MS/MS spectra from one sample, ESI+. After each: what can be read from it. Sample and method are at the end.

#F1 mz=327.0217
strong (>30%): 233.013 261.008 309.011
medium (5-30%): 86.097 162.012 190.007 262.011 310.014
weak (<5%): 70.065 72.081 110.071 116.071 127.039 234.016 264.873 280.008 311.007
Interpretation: [M+H]+ of C11H10N4O4S2, probably Hirudonucleodisulfide b, CSc1c(C(O)CO)sc2nc3[nH]c(=O)[nH]c(=O)c3nc12. Class: Pteridines and derivatives. RT = 112 s.
Structure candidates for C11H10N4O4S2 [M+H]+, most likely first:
  Hirudonucleodisulfide b, CSc1c(C(O)CO)sc2nc3[nH]c(=O)[nH]c(=O)c3nc12, p=0.72
  something else, p=0.28
Peaks:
  162.012 C7H4N3S+
  233.013 C9H5N4O2S+ (C2H6O2S lost)
  309.011 C11H9N4O3S2+ (H2O lost)

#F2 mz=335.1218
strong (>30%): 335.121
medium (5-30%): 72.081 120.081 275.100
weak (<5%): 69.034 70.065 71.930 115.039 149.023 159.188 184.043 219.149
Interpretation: Tentative composition C14H20N2NaO6+. A better scan would help confirm this. RT = 112 s.
Peaks:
  69.034 C4H5O+
  70.065 C4H8N+
  72.081 C4H10N+
  115.039 C5H7O3+
  120.081 C8H10N+
  149.023 C8H5O3+
  275.100 C12H16N2NaO4+ (C2H4O2 lost)
  335.121 C14H20N2NaO6+ (precursor)

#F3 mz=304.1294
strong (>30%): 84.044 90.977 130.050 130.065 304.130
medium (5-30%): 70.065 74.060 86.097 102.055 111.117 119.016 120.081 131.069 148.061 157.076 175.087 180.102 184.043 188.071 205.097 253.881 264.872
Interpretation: Tentative composition C15H18N3O4+. Class: Carboxylic acids and derivatives. RT = 113 s.
Structure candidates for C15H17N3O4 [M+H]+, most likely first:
  indol-3-ylacetylglutamine, NC(=O)CCC(NC(=O)Cc1c[nH]c2ccccc12)C(=O)O, p=0.38
  something else, p=0.62
Peaks:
  70.065 C4H8N+
  74.060 C3H8NO+
  84.044 C4H6NO+
  86.097 C5H12N+
  102.055 C4H8NO2+
  120.081 C8H10N+
  130.050 C5H8NO3+
  130.065 C9H8N+
  148.061 C5H10NO4+
  157.076 C10H9N2+
  175.087 C10H11N2O+
  180.102 C10H14NO2+
  188.071 C11H10NO2+
  205.097 C11H13N2O2+ (C4H5NO2 lost)
  304.130 C15H18N3O4+ (precursor)

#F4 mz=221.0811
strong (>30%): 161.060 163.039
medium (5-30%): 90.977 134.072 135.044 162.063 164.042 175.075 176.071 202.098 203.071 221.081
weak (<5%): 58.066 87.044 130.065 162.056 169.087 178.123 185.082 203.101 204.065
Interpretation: [M+H]+ of C12H12O4; best candidate, uncertain: hispolon, CC(=O)C=C(O)C=Cc1ccc(O)c(O)c1. RT = 113 s.
Structure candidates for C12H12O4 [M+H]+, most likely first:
  hispolon, CC(=O)C=C(O)C=Cc1ccc(O)c(O)c1, p=0.64
  something else, p=0.36
Peaks:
  135.044 C8H7O2+ (C4H6O2 lost)
  161.060 C10H9O2+ (C2H4O2 lost)
  163.039 C9H7O3+ (C3H6O lost)
  175.075 C11H11O2+ (CH2O2 lost)
  203.071 C12H11O3+ (H2O lost)
  221.081 C12H13O4+ (precursor)

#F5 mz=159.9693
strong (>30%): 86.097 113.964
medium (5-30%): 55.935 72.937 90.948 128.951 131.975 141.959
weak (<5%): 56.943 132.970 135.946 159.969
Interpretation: Reads as inorganic or metal-containing ion. RT = 114 s

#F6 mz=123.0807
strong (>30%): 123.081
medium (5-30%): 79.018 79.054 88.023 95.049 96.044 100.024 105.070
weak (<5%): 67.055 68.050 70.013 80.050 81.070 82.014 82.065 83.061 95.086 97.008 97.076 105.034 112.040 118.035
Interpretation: Likely formula C8H10O ([M+H]+, ion C8H11O+). RT = 114 s

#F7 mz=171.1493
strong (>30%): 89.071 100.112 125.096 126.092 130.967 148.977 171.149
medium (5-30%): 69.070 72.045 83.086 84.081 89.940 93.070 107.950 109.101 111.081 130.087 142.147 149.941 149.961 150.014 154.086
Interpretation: Tentative composition C9H19N2O+. RT = 115 s.
Peaks:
  69.070 C5H9+
  72.045 C3H6NO+ (C6H13N lost)
  83.086 C6H11+ (C3H8N2O lost)
  84.081 C5H10N+ (C4H9NO lost)
  89.071 C3H9N2O+ (C6H10 lost)
  93.070 C7H9+ (C2H10N2O lost)
  100.112 C6H14N+ (C3H5NO lost)
  109.101 C8H13+ (CH6N2O lost)
  111.081 C7H11O+ (C2H8N2 lost)
  125.096 C8H13O+ (CH6N2 lost)
  126.092 C7H12NO+ (C2H7N lost)
  171.149 C9H19N2O+ (precursor)

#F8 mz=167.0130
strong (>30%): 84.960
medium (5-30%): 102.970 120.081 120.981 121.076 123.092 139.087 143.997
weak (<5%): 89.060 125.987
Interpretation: Reads as inorganic or metal-containing ion. RT = 116 s

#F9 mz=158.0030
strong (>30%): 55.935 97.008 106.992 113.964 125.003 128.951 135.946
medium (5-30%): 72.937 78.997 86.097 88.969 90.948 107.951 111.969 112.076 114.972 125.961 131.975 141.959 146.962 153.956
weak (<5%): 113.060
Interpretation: Reads as inorganic or metal-containing ion. RT = 116 s

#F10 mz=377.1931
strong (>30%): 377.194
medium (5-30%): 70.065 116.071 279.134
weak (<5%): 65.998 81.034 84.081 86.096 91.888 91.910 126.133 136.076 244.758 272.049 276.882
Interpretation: By mass alone: 136.076 C8H10NO+, 116.071 C5H10NO2+, 86.096 C5H12N+, 84.081 C5H10N+, 81.034 C5H5O+, 70.065 C4H8N+. Often a marker: 136.076 (tyrosine immonium), 86.096 (leucine or isoleucine immonium), 84.081 (lysine or pipecolate immonium); isomers are possible. RT = 116 s

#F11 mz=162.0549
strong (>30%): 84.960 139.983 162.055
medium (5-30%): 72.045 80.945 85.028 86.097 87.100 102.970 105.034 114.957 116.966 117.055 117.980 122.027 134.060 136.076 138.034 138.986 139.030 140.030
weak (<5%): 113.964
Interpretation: Tentative composition C9H8NO2+. Some main peaks are unassigned, so the spectrum may be mixed. RT = 117 s

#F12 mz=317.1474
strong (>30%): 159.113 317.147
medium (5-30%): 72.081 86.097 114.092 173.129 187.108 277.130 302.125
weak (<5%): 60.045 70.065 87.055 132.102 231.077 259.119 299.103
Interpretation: Tentatively H-Leu-Tyr-OH, CC(C)CC(N)C(=O)NC(Cc1ccc(O)cc1)C(=O)O or a related isomer (C15H22N2O4, [M+Na]+). Class: Carboxylic acids and derivatives. RT = 118 s.
Peaks:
  60.045 C2H6NO+
  72.081 C4H10N+
  86.097 C5H12N+
  87.055 C3H7N2O+
  114.092 C6H12NO+
  132.102 C6H14NO2+
  159.113 C7H15N2O2+
  173.129 C8H17N2O2+
  187.108 C8H15N2O3+
  277.130 C13H20NNaO4+•
  302.125 C14H19N2NaO4+•
  317.147 C15H22N2NaO4+ (precursor)

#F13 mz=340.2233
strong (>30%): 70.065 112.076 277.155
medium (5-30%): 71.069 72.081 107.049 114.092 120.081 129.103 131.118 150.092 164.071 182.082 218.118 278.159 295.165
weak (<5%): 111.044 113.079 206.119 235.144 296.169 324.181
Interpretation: Tentative composition C17H30N3O4+. RT = 118 s.
Structure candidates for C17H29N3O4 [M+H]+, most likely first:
  CCC(C)C(NC(=O)C1CCN(C(=O)C2CCCN2)CC1)C(=O)O, p=0.21
  CC(C)CC(NC(=O)C1CCN(C(=O)C2CCCN2)CC1)C(=O)O, p=0.09
  something else, p=0.70
Peaks:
  70.065 C4H8N+
  72.081 C4H10N+
  107.049 C7H7O+
  111.044 C6H7O2+
  112.076 C6H10NO+
  114.092 C6H12NO+
  120.081 C8H10N+
  129.103 C6H13N2O+
  131.118 C6H15N2O+
  150.092 C9H12NO+
  164.071 C9H10NO2+
  182.082 C9H12NO3+
  206.119 C12H16NO2+
  277.155 C15H21N2O3+ (C2H9NO lost)
  295.165 C15H23N2O4+ (C2H7N lost)

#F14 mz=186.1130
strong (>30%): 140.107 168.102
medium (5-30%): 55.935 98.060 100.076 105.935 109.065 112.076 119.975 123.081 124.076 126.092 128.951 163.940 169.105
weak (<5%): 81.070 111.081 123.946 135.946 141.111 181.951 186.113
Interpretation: Likely formula C9H15NO3 ([M+H]+, ion C9H16NO3+). RT = 118 s.
Peaks:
  81.070 C6H9+
  98.060 C5H8NO+ (C4H8O2 lost)
  100.076 C5H10NO+ (C4H6O2 lost)
  109.065 C7H9O+ (C2H7NO2 lost)
  112.076 C6H10NO+ (C3H6O2 lost)
  123.081 C8H11O+ (CH5NO2 lost)
  124.076 C7H10NO+ (C2H6O2 lost)
  126.092 C7H12NO+ (C2H4O2 lost)
  140.107 C8H14NO+ (CH2O2 lost)
  168.102 C9H14NO2+ (H2O lost)
  186.113 C9H16NO3+ (precursor)

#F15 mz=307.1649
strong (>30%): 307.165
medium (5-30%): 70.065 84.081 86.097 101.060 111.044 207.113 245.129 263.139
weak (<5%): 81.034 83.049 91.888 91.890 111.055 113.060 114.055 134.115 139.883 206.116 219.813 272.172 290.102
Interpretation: Tentative composition C16H23N2O4+. Class: Carboxylic acids and derivatives. A better scan would help confirm this. RT = 120 s.
Peaks:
  70.065 C4H8N+
  81.034 C5H5O+
  83.049 C5H7O+
  84.081 C5H10N+
  86.097 C5H12N+
  101.060 C5H9O2+
  111.044 C6H7O2+
  111.055 C5H7N2O+
  113.060 C6H9O2+
  114.055 C5H8NO2+
  207.113 C11H15N2O2+
  245.129 C14H17N2O2+ (C2H6O2 lost)
  263.139 C14H19N2O3+ (C2H4O lost)
  307.165 C16H23N2O4+ (precursor)

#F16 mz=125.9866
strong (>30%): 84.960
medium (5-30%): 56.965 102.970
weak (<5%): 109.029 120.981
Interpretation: Reads as calcium adduct ion (CaC3H4NO2+). RT = 121 s

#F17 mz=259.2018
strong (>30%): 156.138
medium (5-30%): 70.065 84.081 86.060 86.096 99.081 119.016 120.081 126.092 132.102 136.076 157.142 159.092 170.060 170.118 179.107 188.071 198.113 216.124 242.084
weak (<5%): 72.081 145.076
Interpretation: Tentative composition C13H27N2O3+. Class: Carboxylic acids and derivatives. RT = 122 s.
Peaks:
  70.065 C4H8N+
  72.081 C4H10N+
  84.081 C5H10N+
  86.060 C4H8NO+
  86.096 C5H12N+
  99.081 C6H11O+
  120.081 C8H10N+
  126.092 C7H12NO+
  132.102 C6H14NO2+
  136.076 C8H10NO+
  156.138 C9H18NO+
  170.118 C9H16NO2+ (C4H11NO lost)

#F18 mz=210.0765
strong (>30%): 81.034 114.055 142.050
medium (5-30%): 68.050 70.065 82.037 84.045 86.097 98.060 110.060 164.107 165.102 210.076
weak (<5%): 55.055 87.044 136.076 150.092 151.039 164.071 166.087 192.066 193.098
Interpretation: [M+H]+ of C10H11NO4; best candidate, uncertain: 1-(furan-2-ylmethyl)-5-oxopyrrolidine-2-carboxylic acid, O=C(O)C1CCC(=O)N1Cc1ccco1. Class: Carboxylic acids and derivatives. RT = 123 s.
Structure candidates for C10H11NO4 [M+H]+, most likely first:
  1-(furan-2-ylmethyl)-5-oxopyrrolidine-2-carboxylic acid, O=C(O)C1CCC(=O)N1Cc1ccco1, p=0.62
  1-(2-furylmethyl)-5-oxopyrrolidine-3-carboxylic acid, O=C(O)C1CC(=O)N(Cc2ccco2)C1, p=0.06
  5-oxo-1-(2H-pyran-2-yl)pyrrolidine-2-carboxylic acid, O=C(O)C1CCC(=O)N1C1C=CC=CO1, p=0.03
  something else, p=0.29
Peaks:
  68.050 C4H6N+
  70.065 C4H8N+
  81.034 C5H5O+
  84.045 C4H6NO+
  98.060 C5H8NO+
  110.060 C6H8NO+
  114.055 C5H8NO2+ (C5H4O2 lost)
  136.076 C8H10NO+ (C2H2O3 lost)
  142.050 C6H8NO3+ (C4H4O lost)
  164.071 C9H10NO2+ (CH2O2 lost)
  166.087 C9H12NO2+ (CO2 lost)
  192.066 C10H10NO3+ (H2O lost)
  210.076 C10H12NO4+ (precursor)

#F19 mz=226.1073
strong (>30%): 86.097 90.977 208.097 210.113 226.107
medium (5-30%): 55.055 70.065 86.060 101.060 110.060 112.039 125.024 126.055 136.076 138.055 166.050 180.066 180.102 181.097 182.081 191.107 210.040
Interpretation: Likely formula C11H15NO4 ([M+H]+, ion C11H16NO4+). RT = 124 s.
Peaks:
  55.055 C4H7+
  70.065 C4H8N+
  86.060 C4H8NO+
  86.097 C5H12N+
  101.060 C5H9O2+
  110.060 C6H8NO+
  112.039 C5H6NO2+
  125.024 C6H5O3+
  126.055 C6H8NO2+
  136.076 C8H10NO+ (C3H6O3 lost)
  138.055 C7H8NO2+ (C4H8O2 lost)
  166.050 C8H8NO3+ (C3H8O lost)
  180.066 C9H10NO3+ (C2H6O lost)
  180.102 C10H14NO2+ (CH2O2 lost)
  182.081 C9H12NO3+ (C2H4O lost)
  208.097 C11H14NO3+ (H2O lost)
  226.107 C11H16NO4+ (precursor)

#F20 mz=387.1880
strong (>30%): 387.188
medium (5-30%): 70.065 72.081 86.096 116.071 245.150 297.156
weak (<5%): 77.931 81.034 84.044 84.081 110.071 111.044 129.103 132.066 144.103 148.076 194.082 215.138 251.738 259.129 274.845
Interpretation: Tentative composition C16H27N4O7+. RT = 124 s.
Peaks:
  70.065 C4H8N+
  72.081 C4H10N+
  81.034 C5H5O+
  84.044 C4H6NO+
  84.081 C5H10N+
  86.096 C5H12N+
  110.071 C5H8N3+
  111.044 C6H7O2+
  116.071 C5H10NO2+
  129.103 C6H13N2O+
  132.066 C5H10NO3+
  144.103 C7H14NO2+
  148.076 C9H10NO+
  194.082 C10H12NO3+
  215.138 C10H19N2O3+
  245.150 C11H21N2O4+
  259.129 C11H19N2O5+
  297.156 C13H21N4O4+ (C3H6O3 lost)
  387.188 C16H27N4O7+ (precursor)

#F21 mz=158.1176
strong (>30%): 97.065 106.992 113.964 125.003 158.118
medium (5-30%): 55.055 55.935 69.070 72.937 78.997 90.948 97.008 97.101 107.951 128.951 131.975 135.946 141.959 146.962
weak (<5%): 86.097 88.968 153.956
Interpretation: The ion is C8H16NO2+. Some main peaks are unassigned, so the spectrum may be mixed. RT = 125 s

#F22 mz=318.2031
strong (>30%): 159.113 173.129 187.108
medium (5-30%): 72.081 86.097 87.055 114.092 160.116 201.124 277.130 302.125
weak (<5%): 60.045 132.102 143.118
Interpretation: Tentatively Ser-Val-Leu, CC(C)CC(NC(=O)C(NC(=O)C(N)CO)C(C)C)C(=O)O or a related isomer (C14H27N3O5, [M+H]+). Class: Carboxylic acids and derivatives. RT = 125 s.
Structure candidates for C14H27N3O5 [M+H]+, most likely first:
  Ser-Val-Ile, CCC(C)C(NC(=O)C(NC(=O)C(N)CO)C(C)C)C(=O)O, p=0.20
  Ser-Val-Leu, CC(C)CC(NC(=O)C(NC(=O)C(N)CO)C(C)C)C(=O)O, p=0.15
  Ser-Leu-Val, CC(C)CC(NC(=O)C(N)CO)C(=O)NC(C(=O)O)C(C)C, p=0.07
  something else, p=0.58
Peaks:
  60.045 C2H6NO+
  72.081 C4H10N+
  86.097 C5H12N+
  87.055 C3H7N2O+
  114.092 C6H12NO+
  132.102 C6H14NO2+
  159.113 C7H15N2O2+
  173.129 C8H17N2O2+
  187.108 C8H15N2O3+
  201.124 C9H17N2O3+

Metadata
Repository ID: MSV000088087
